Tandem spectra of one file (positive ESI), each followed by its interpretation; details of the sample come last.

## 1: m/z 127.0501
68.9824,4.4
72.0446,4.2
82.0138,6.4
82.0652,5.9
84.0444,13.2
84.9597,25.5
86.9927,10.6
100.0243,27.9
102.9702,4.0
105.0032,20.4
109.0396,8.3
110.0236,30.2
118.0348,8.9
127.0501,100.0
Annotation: Mass differences fit NH3 to 110.0236, H2O to 109.0396, HNCO to 84.0444. [M+H]+ of C5H6N2O2, probably Thymine, Cc1cnc(O)nc1O. It comes off at 0.4 min.

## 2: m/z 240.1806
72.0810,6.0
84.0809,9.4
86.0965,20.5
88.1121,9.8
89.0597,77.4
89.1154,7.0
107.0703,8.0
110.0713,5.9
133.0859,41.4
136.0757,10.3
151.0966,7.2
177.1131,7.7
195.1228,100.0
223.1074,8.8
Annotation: Mass differences fit C2H7N to 195.1228. Best ion formula, uncertain: C10H26NO5+. Class: Organooxygen compounds. It comes off at 0.5 min.

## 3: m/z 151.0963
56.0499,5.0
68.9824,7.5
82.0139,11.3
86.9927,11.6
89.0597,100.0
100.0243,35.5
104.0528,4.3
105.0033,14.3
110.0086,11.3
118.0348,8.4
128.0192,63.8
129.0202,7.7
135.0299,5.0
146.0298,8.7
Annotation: [M+H]+ of C6H14O4, probably Triethylene glycol, OCCOCCOCCO. Much of the strong signal is not assigned to this ion. It comes off at 0.4 min.

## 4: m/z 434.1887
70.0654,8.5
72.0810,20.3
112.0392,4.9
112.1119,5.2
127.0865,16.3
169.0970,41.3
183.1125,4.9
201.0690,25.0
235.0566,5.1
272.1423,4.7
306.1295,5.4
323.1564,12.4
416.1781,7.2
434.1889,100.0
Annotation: Mass differences fit H2O to 416.1781. Likely formula C17H31N5O4S2 ([M+H]+, ion C17H32N5O4S2+). Class: Carboxylic acids and derivatives. It comes off at 0.4 min.

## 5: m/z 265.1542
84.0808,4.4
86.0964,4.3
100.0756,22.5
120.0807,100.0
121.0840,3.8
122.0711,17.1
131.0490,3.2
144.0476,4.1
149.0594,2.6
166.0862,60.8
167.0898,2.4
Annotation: Tentatively 2-(5-aminopentanoylamino)-3-phenylpropanoic acid, NCCCCC(=O)NC(Cc1ccccc1)C(=O)O or a related isomer (C14H20N2O3, [M+H]+). Class: Carboxylic acids and derivatives. It comes off at 0.5 min.
Structure candidates for C14H20N2O3 [M+H]+, most likely first: 2-(5-aminopentanoylamino)-3-phenylpropanoic acid, NCCCCC(=O)NC(Cc1ccccc1)C(=O)O (24%) | 2-(4-aminopentanoylamino)-3-phenylpropanoic acid, CC(N)CCC(=O)NC(Cc1ccccc1)C(=O)O (11%) | 2-[(4-amino-2-methylbutanoyl)amino]-3-phenylpropanoic acid, CC(CCN)C(=O)NC(Cc1ccccc1)C(=O)O (4%) | something else (61%)

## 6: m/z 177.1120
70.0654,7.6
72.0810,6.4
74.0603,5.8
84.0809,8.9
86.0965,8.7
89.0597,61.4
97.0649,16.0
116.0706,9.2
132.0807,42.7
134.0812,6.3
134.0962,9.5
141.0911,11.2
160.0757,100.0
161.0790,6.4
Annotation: Mass differences fit 2 H2O to 141.0911. Best ion formula, uncertain: C8H17O4+. Much of the strong signal is not assigned to this ion. It comes off at 0.5 min.

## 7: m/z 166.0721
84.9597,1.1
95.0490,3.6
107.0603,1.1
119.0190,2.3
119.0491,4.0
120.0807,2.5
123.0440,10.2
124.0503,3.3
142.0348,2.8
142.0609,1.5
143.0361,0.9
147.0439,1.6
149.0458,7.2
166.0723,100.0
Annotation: Mass differences fit NH3 to 149.0458. Best ion formula, uncertain: C6H8N5O+. It comes off at 0.4 min.

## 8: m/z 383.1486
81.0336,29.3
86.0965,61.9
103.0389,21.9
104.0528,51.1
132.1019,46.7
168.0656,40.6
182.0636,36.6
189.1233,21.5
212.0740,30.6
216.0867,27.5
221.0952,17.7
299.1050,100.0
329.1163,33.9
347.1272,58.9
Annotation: Mass differences fit 2 H2O to 347.1272, 3 H2O to 329.1163, C6H10O5 to 221.0952. Likely formula C14H26N2O8S ([M+H]+, ion C14H27N2O8S+). It comes off at 0.4 min.
Structure candidates for C14H26N2O8S [M+H]+, most likely first: CSCCC(NCC(=O)C(O)C(O)C(O)CO)C(=O)NC(C)C(=O)O (in silico) (15%) | something else (85%)

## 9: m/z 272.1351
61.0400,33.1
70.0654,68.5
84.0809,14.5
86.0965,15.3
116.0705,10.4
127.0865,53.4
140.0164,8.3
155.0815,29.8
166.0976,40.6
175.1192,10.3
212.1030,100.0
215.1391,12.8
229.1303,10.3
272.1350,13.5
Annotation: Mass differences fit HNCO to 229.1303. Likely formula C10H17N5O4 ([M+H]+, ion C10H18N5O4+). It comes off at 0.5 min.

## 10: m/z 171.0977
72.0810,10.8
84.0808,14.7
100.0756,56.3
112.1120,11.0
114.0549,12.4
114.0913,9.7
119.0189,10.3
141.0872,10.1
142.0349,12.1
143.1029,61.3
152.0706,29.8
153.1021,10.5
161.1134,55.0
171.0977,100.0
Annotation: Mass differences fit CO to 143.1029, CH2O to 141.0872. No formula scored well. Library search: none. It comes off at 0.3 min.

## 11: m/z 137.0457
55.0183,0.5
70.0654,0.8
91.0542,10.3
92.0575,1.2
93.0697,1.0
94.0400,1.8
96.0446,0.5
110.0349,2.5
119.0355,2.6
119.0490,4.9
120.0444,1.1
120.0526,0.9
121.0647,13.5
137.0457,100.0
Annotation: Mass differences fit H2O to 119.0355, HCN to 110.0349, HNCO to 94.0400. Composition C5H5N4O+; not identified further. It comes off at 0.4 min.

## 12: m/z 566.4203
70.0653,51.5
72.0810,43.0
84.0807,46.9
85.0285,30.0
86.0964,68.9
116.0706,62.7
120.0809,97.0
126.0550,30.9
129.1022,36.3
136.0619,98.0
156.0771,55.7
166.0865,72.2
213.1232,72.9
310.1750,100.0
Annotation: By mass alone: 136.0619 C5H6N5+, 129.1022 C6H13N2O+, 120.0809 C8H10N+, 116.0706 C5H10NO2+, 86.0964 C5H12N+, 84.0807 C5H10N+, 72.0810 C4H10N+, 70.0653 C4H8N+. Possible markers: 136.0619 (protonated adenine), 120.0809 (phenylalanine immonium), 86.0964 (leucine or isoleucine immonium). No formula scored well. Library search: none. It comes off at 0.5 min.

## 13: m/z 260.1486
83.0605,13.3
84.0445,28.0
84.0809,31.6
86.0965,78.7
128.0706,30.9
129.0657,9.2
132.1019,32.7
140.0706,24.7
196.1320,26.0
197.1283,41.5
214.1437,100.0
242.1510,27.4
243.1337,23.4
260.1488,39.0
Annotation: Mass differences fit CH2O2 to 214.1437, CH2O2 + H2O to 196.1320. Best ion formula, uncertain: C12H22NO5+. It comes off at 0.4 min.

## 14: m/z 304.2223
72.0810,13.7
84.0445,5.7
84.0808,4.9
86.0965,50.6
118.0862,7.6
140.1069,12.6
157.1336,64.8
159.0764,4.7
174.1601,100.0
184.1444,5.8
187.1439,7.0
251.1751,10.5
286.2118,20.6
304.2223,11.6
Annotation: Mass differences fit H2O to 286.2118. Tentatively CC(C)(CO)C(O)C(=O)NCCC(=O)NCCCCCN (C14H29N3O4, [M+H]+). Class: Carboxylic acids and derivatives. It comes off at 0.5 min.
Structure candidates for C14H29N3O4 [M+H]+, most likely first: CC(C)(CO)C(O)C(=O)NCCC(=O)NCCCCCN (64%) | something else (36%)

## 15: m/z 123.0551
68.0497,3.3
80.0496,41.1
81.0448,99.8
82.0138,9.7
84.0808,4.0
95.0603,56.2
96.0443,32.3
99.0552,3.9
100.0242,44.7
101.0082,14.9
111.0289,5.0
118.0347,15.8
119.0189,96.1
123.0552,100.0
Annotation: Mass differences fit HCN to 96.0443, CO to 95.0603, C2H2O to 81.0448, HNCO to 80.0496. Likely formula C6H6N2O ([M+H]+, ion C6H7N2O+). A better scan would help confirm this. It comes off at 0.3 min.
Structure candidates, most likely first: 2-Acetylpyrazine, CC(=O)c1cnccn1 as [M+H]+ (36%) | imidazole propionate, O=C(O)CCc1c[nH]cn1 as [M+H-H2O]+ (6%) | something else (58%)

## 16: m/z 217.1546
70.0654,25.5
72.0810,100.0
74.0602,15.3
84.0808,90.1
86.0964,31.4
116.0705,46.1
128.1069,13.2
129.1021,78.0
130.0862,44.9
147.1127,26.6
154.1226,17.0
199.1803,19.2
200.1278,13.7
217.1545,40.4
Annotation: Mass differences fit NH3 to 200.1278. Tentatively Lys-C4:0, CCCC(=O)NC(CCCCN)C(=O)O (C10H20N2O3, [M+H]+). Class: Carboxylic acids and derivatives. It comes off at 0.4 min.
Structure candidates for C10H20N2O3 [M+H]+, most likely first: Lys-C4:0, CCCC(=O)NC(CCCCN)C(=O)O (55%) | C4:0 N-Acyl Lysine, CCCC(=O)NCCCCC(N)C(=O)O (4%) | something else (41%)

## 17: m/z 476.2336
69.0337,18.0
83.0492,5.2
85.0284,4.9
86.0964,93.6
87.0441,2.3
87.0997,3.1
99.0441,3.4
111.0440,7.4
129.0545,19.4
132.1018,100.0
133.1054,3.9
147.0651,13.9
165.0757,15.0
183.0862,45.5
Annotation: Best ion formula, uncertain: C18H38NO13+. A better scan would help confirm this. It comes off at 0.4 min.

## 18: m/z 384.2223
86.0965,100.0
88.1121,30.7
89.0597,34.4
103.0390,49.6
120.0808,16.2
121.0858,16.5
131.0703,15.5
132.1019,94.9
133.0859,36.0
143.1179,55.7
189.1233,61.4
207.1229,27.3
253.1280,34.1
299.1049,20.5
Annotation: By mass alone: 143.1179 C7H15N2O+, 132.1019 C6H14NO2+, 131.0703 C6H11O3+, 120.0808 C8H10N+, 103.0390 C4H7O3+, 89.0597 C4H9O2+, 88.1121 C5H14N+, 86.0965 C5H12N+. Possible markers: 120.0808 (phenylalanine immonium), 89.0597 (polyethylene glycol unit), 86.0965 (leucine or isoleucine immonium). No formula scored well. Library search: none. It comes off at 0.4 min.

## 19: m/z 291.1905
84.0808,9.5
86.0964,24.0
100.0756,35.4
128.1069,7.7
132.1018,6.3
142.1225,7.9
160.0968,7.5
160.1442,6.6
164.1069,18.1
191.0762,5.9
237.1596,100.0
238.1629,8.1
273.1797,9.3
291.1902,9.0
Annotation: Mass differences fit 3 H2O to 237.1596. Likely formula C13H26N2O5 ([M+H]+, ion C13H27N2O5+). A better scan would help confirm this. It comes off at 0.4 min.

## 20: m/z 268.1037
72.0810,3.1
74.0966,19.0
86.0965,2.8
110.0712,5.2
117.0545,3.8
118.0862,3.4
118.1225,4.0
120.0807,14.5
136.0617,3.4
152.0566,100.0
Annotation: Tentatively 2'-Deoxyguanosine, N=c1nc(O)c2ncn(C3CC(O)C(CO)O3)c2[nH]1 (C10H13N5O4, [M+H]+). Class: Purine nucleosides. It comes off at 0.4 min.
Structure candidates for C10H13N5O4 [M+H]+, most likely first: 2'-Deoxyguanosine, N=c1nc(O)c2ncn(C3CC(O)C(CO)O3)c2[nH]1 (56%) | Nc1nc(=O)c2ncn(C3OC(CO)CC3O)c2[nH]1 (4%) | something else (40%)

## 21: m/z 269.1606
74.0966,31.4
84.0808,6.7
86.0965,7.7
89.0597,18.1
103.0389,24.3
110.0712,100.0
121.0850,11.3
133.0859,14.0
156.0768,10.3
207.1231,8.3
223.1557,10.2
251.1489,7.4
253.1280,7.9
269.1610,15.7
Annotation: Mass differences fit CH2O2 to 223.1557. Tentatively Histidinyl-Isoleucine, CCC(C)C(NC(=O)C(N)Cc1c[nH]cn1)C(=O)O or a related isomer (C12H20N4O3, [M+H]+). It comes off at 0.5 min.
Structure candidates for C12H20N4O3 [M+H]+, most likely first: Histidinyl-Isoleucine, CCC(C)C(NC(=O)C(N)Cc1c[nH]cn1)C(=O)O (20%) | Histidinyl-Leucine, CC(C)CC(NC(=O)C(N)Cc1c[nH]cn1)C(=O)O (9%) | something else (71%)

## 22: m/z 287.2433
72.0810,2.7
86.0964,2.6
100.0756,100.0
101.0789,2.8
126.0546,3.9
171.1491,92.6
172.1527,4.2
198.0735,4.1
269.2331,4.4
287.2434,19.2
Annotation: [M+H]+ of C14H30N4O2, probably N1,N12-Diacetylspermine, CC(=O)NCCCNCCCCNCCCNC(C)=O. Class: Carboximidic acids and derivatives. It comes off at 0.3 min.
Structure candidates for C14H30N4O2 [M+H]+, most likely first: N1,N12-Diacetylspermine, CC(=O)NCCCNCCCCNCCCNC(C)=O (73%) | something else (27%)

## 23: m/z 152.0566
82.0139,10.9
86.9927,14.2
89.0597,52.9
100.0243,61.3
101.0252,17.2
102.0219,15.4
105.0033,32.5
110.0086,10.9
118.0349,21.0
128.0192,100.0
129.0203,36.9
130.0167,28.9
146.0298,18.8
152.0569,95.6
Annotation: Mass differences fit C3H6 to 110.0086. Composition C5H6N5O+; not identified further. May be an in-source fragment. Much of the strong signal is not assigned to this ion. It comes off at 0.5 min.

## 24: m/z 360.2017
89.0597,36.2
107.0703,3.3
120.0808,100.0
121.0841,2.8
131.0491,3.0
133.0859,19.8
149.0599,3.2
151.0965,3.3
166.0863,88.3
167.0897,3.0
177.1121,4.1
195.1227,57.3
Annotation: By mass alone: 120.0808 C8H10N+, 89.0597 C4H9O2+. Possible markers: 120.0808 (phenylalanine immonium), 89.0597 (polyethylene glycol unit). Formula candidates: C17H30NO7+, score 0.90. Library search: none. It comes off at 0.5 min.

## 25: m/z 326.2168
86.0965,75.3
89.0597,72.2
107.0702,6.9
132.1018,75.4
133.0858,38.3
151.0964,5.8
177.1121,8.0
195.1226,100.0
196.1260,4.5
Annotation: Best ion formula, uncertain: C14H32NO7+. Another ion of the same compound would help confirm this. It comes off at 0.4 min.

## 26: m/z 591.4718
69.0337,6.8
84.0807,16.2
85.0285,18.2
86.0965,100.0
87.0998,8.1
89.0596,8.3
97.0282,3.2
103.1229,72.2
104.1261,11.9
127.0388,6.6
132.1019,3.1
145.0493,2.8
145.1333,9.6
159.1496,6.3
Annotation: Best ion formula, uncertain: C35H63N2O5+. It comes off at 0.4 min.

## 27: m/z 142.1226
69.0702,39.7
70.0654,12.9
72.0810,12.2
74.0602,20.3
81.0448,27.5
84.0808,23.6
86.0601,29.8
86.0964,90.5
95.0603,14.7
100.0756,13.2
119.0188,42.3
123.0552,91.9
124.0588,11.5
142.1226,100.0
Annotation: Mass differences fit C3H6 to 100.0756, C4H8 to 86.0601, C5H8 to 74.0602. Composition C8H16NO+; not identified further. It comes off at 0.4 min.

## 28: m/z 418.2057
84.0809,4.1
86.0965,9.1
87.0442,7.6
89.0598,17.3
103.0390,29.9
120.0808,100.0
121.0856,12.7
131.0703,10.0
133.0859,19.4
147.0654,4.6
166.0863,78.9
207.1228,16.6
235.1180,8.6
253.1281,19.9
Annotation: By mass alone: 131.0703 C6H11O3+, 120.0808 C8H10N+, 103.0390 C4H7O3+, 89.0598 C4H9O2+, 87.0442 C4H7O2+, 86.0965 C5H12N+. Possible markers: 120.0808 (phenylalanine immonium), 89.0598 (polyethylene glycol unit). Formula candidates: C19H32NO9+, score 0.52. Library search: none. It comes off at 0.5 min.

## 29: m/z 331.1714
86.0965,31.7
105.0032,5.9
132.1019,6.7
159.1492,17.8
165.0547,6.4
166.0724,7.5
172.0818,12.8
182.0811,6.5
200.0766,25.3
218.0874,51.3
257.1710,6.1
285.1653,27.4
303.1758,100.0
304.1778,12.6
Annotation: Mass differences fit CO to 303.1758, CH2O2 to 285.1653. By mass alone: 166.0724 C6H8N5O+, 132.1019 C6H14NO2+, 86.0965 C5H12N+. Possible markers: 86.0965 (leucine or isoleucine immonium). No formula scored well. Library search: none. It comes off at 0.4 min.

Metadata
Organism or sample type: Homo sapiens
Instrument: Q Exactive
Study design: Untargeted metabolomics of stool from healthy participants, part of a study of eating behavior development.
Material: stool
Method: C18 RP-UHPLC, Q Exactive, positive mode
Extract: ethanol-water (9:1)
Clinical group: healthy
Data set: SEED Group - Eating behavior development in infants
